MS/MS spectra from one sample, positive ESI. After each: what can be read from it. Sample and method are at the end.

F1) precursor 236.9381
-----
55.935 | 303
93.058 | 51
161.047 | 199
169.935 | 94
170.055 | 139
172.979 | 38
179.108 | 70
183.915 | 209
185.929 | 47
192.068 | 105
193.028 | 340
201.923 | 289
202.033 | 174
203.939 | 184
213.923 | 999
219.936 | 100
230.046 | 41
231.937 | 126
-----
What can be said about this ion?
Reads as inorganic or metal-containing ion. Estimated probability 0.80. RT = 3.0 min

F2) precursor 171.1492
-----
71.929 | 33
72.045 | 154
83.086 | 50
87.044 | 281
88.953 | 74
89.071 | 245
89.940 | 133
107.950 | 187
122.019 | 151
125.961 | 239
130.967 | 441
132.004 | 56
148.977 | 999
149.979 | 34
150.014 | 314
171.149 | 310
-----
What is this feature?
Ion formula probably C9H19N2O+. Much of the strong signal is not assigned to this ion. RT = 3.0 min

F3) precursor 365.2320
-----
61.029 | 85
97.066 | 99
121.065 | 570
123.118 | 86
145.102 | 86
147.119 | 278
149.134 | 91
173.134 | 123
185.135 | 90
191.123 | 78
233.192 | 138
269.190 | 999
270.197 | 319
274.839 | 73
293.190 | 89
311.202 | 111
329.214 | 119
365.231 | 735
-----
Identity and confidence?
Ion formula probably C21H33O5+. Estimated probability 0.70. RT = 3.0 min.
Structure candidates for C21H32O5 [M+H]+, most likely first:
- 20alpha-Dihydrocortisol, CC12CCC(=O)C=C1CCC1C2C(O)CC2(C)C1CCC2(O)C(O)CO (0.46)
- CC12C(=CC(=O)CC1O)CCC1C2CCC2(C)C1CCC2(O)C(O)CO (0.05)
- other (0.49)
Peak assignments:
- 365.231 C21H33O5+ (precursor)
- 311.202 C21H27O2+
- 293.190 C21H25O+
- 270.197 C19H26O+•
- 269.190 C19H25O+
- 121.065 C8H9O+
- 97.066 C6H9O+
- 61.029 C2H5O2+

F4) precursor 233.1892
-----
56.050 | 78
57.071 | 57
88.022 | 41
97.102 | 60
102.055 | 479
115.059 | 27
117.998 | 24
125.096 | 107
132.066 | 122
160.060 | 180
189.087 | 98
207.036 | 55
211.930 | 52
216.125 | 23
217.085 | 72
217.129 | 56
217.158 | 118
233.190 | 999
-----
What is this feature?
Ion formula probably C16H25O+. The call may need more than this one scan. RT = 3.0 min

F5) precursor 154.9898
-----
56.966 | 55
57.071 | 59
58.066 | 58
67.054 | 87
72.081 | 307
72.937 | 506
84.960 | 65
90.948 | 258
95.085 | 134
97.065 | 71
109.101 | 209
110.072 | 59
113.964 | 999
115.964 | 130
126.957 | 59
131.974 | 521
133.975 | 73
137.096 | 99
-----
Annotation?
Reads as iron adduct ion (FeC4H7N2O+). Estimated probability 0.94. RT = 3.0 min

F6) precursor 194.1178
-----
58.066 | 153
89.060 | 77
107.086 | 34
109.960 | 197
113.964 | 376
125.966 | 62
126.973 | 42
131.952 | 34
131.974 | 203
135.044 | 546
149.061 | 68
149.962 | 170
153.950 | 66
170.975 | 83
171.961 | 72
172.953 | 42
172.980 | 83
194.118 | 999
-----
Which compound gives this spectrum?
Ion formula probably C11H16NO2+. RT = 3.0 min

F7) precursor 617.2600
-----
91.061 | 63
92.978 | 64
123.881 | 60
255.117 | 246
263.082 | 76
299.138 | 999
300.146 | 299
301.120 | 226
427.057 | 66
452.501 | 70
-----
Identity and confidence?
Ion C33H37N4O8+, likely [M+H]+ of C33H36N4O8; structure open. Estimated probability 0.72. RT = 3.0 min.
Structure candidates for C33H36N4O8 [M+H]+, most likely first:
- C=CC1=C(C)C(=Cc2[nH]c(Cc3[nH]c(C=C4NC(=O)C(C)C4=CC(=O)O)c(C)c3CCC(=O)O)c(CCC(=O)O)c2C)NC1=O (in silico) (0.08)
- C=CC1=C(C)C(=O)NC1=Cc1[nH]c(Cc2[nH]c(C=C3NC(=O)C(CC(=O)O)=C3C)c(C)c2CCC(=O)O)c(CCC(=O)O)c1C (in silico) (0.03)
- CC(=O)c1c(O)[nH]c(C=C2N=C(CC3=NC(=Cc4[nH]c(O)c(C(C)=O)c4C)C(C)=C3CCC(=O)O)C(CCC(=O)O)=C2C)c1C (0.03)
- other (0.86)
Peak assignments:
- 300.146 C17H20N2O3+•
- 299.138 C17H19N2O3+
- 263.082 C16H11N2O2+

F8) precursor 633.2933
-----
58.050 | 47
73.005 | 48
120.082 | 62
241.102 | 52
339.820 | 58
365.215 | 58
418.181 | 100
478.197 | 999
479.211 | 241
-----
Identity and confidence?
Ion C34H41N4O8+, likely [M+H]+ of C34H40N4O8; structure open. Class: Tetrapyrroles and derivatives. A better scan would help confirm this. Estimated probability 0.88. RT = 3.1 min.
Peak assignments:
- 479.211 C22H31N4O8+
- 478.197 C26H28N3O6+
- 418.181 C20H26N4O6+•

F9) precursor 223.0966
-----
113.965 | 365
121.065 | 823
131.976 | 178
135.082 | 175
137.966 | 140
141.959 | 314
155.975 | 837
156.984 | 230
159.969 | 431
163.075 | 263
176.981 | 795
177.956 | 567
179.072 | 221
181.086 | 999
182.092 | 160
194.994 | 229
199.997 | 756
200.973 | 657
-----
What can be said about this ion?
Ion C12H15O4+, likely [M+H]+ of C12H14O4; structure open. Much of the strong signal is not assigned to this ion. RT = 3.1 min

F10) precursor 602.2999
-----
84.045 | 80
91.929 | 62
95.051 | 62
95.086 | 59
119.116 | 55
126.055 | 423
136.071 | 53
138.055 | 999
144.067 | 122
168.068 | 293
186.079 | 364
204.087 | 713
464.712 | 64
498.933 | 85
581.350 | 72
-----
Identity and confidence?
Ion formula probably C29H48NO10S+. Estimated probability 0.61. RT = 3.1 min.
Peak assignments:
- 204.087 C8H14NO5+
- 168.068 C5H14NO3S+
- 138.055 C7H8NO2+
- 126.055 C6H8NO2+
- 95.086 C7H11+
- 84.045 C4H6NO+

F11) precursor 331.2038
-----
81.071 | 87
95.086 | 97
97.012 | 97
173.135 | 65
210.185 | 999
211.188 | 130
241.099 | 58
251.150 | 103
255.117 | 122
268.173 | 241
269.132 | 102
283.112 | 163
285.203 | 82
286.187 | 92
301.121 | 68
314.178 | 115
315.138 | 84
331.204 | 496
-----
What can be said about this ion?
Ion formula probably C16H31N2O3S+. Estimated probability 0.88. RT = 3.1 min.
Peak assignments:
- 331.204 C16H31N2O3S+ (precursor)
- 314.178 C16H28NO3S+
- 269.132 C13H21N2O2S+
- 268.173 C15H26NOS+
- 210.185 C13H24NO+
- 173.135 C10H21S+
- 97.012 C5H5S+
- 95.086 C7H11+
- 81.071 C6H9+

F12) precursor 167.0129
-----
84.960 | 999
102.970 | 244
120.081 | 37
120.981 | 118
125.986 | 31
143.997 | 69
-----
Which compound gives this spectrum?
Reads as inorganic or metal-containing ion. Estimated probability 0.80. RT = 3.1 min

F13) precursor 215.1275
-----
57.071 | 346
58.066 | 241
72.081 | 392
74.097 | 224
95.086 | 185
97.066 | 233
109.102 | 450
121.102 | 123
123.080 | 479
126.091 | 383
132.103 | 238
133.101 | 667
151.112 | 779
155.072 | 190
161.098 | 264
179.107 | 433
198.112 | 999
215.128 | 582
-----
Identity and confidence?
Ion formula probably C11H19O4+. RT = 3.1 min

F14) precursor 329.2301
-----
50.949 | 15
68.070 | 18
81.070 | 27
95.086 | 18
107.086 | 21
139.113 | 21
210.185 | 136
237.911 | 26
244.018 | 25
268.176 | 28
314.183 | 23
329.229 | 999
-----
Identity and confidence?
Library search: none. No formula scored well. Fragments with one fitting formula: 107.086 C8H11+, 95.086 C7H11+, 81.070 C6H9+. RT = 3.1 min

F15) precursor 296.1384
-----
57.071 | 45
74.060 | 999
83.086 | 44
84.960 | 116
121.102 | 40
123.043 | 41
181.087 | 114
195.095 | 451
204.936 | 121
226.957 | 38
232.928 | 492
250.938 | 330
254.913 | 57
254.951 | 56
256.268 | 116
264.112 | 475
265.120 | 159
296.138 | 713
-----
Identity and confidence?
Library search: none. No formula scored well. Losses from the precursor: CH4O to 264.112. Fragments with one fitting formula: 74.060 C3H8NO+. RT = 3.1 min

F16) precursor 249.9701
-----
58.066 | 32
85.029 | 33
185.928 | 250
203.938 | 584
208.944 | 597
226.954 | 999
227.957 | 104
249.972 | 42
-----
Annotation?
Reads as inorganic or metal-containing ion. Estimated probability 0.80. RT = 3.1 min

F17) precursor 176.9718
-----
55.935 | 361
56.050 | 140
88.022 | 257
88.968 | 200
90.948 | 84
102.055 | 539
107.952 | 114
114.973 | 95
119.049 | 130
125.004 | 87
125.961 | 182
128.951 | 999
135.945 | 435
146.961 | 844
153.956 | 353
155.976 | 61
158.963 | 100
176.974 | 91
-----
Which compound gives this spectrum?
Reads as inorganic or metal-containing ion. Estimated probability 0.80. RT = 3.1 min

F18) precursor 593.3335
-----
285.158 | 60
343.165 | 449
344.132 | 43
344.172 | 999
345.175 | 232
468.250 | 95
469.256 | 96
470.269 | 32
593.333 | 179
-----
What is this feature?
Ion C33H45N4O6+, likely [M+H]+ of C33H44N4O6; structure open. Estimated probability 0.74. RT = 3.1 min.
Structure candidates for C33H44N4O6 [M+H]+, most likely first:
- CCC1=C(C)C(Cc2[nH]c(C=C3N=C(CC4NC(=O)C(C)C4CC)C(C)=C3CCC(=O)O)c(CCC(=O)O)c2C)NC1=O (in silico) (0.16)
- other (0.84)
Peak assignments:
- 593.333 C33H45N4O6+ (precursor)
- 469.256 C28H37O6+
- 344.172 C19H24N2O4+•
- 343.165 C19H23N2O4+
- 285.158 C17H21N2O2+

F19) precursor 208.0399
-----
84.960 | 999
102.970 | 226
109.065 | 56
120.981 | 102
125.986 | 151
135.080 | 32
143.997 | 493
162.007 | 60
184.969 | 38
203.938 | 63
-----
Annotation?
Reads as calcium adduct ion (CaC7H10N3O2+). Estimated probability 0.80. RT = 3.2 min

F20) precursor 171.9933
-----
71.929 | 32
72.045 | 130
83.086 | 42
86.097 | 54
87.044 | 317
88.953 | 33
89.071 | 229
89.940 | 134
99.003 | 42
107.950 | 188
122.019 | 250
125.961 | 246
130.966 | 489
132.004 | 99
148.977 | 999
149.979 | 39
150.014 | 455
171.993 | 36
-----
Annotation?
Reads as inorganic or metal-containing ion. A better scan would help confirm this. Estimated probability 0.78. RT = 3.2 min

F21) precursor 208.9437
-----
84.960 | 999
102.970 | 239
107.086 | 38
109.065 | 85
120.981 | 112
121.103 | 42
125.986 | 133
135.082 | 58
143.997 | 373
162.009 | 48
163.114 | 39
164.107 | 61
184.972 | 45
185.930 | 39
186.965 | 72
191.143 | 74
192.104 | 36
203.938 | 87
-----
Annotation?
Reads as inorganic or metal-containing ion. Estimated probability 0.80. RT = 3.2 min

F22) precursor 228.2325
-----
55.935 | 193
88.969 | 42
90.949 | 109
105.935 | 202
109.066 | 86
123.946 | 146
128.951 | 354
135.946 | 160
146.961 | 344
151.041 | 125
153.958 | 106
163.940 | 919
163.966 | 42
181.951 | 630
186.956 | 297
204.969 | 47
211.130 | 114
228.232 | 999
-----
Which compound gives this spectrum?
Reads as inorganic or metal-containing ion. Estimated probability 0.80. RT = 3.2 min

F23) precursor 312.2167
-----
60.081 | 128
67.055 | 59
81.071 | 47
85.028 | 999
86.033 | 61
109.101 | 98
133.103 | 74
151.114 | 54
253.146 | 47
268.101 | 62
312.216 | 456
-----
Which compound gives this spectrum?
Likely the lipid CAR 10:2 (C17H29NO4, [M+H]+). Estimated probability 0.73. RT = 3.2 min.
Peak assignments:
- 312.216 C17H30NO4+ (precursor)
- 109.101 C8H13+
- 85.028 C4H5O2+
- 81.071 C6H9+
- 67.055 C5H7+
- 60.081 C3H10N+

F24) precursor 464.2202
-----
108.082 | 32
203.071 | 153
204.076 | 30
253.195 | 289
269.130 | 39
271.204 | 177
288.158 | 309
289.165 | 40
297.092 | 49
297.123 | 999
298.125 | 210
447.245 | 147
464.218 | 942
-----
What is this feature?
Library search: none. Tentative formulas, best first: C23H34N3O5S+ (83% of fragment height). RT = 3.2 min

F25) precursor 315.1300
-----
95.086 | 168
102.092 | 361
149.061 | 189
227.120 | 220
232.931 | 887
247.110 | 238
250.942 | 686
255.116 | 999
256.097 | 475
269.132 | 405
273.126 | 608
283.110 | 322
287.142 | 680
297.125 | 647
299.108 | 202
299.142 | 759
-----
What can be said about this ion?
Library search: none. No formula scored well. Fragments with one fitting formula: 102.092 C5H12NO+, 95.086 C7H11+. RT = 3.2 min

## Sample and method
Source: Homo sapiens
Instrument: Q Exactive
Preparation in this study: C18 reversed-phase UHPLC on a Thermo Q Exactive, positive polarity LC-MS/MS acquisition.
Method: C18 RP-UHPLC, positive mode, Q Exactive
Material: blood plasma
Data set: ONR HumanStudy
